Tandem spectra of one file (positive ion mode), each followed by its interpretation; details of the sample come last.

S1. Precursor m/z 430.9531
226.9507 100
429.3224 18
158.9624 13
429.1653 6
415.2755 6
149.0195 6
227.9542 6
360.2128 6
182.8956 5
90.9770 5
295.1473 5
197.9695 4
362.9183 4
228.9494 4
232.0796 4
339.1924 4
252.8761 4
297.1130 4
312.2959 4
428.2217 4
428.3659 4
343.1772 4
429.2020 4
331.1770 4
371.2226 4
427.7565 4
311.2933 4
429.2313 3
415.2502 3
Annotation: Reads as inorganic or metal-containing ion. Elutes at 11.9 min.

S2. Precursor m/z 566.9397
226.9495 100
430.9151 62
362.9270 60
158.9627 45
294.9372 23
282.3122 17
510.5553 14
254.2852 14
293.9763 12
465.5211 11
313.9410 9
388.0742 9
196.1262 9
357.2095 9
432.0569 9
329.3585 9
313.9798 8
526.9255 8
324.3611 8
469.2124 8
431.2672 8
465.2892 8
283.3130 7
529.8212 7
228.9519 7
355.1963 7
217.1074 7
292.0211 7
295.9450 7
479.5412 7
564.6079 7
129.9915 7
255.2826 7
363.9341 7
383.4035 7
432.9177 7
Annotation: Reads as inorganic or metal-containing ion. A better scan would help confirm this. Elutes at 12.2 min.

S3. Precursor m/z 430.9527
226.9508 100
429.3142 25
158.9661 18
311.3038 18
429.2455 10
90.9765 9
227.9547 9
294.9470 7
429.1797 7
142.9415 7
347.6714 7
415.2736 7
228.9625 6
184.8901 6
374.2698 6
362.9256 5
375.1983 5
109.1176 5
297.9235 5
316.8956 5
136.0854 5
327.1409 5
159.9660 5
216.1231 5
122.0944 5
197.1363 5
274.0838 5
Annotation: Reads as inorganic or metal-containing ion. A better scan would help confirm this. Elutes at 12.4 min.

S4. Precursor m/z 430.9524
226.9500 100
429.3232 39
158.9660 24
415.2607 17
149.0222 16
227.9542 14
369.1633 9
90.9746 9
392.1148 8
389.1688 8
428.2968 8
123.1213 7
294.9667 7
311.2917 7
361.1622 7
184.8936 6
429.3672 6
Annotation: Reads as inorganic or metal-containing ion. Elutes at 10.8 min.

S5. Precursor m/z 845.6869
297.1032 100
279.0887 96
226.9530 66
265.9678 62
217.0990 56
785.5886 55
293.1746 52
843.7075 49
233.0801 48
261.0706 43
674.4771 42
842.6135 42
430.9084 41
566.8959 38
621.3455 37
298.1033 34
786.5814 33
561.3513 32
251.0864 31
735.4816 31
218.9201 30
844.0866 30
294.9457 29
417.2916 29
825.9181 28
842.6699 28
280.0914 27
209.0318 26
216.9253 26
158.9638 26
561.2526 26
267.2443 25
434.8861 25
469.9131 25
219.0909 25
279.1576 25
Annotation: Ion formula probably C50H94NaO8+. Another ion of the same compound would help confirm this. Elutes at 11.7 min.

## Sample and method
Organism: Cyanobacteria
Mass spectrometer: maXis
Preparation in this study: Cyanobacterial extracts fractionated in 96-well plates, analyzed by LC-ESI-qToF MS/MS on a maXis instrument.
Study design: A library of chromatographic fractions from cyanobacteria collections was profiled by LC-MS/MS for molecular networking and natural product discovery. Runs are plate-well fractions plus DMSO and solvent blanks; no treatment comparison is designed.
Sample: method: LC-ESI-qToF MS/MS, maXis
Title: Cyanobacteria
Repository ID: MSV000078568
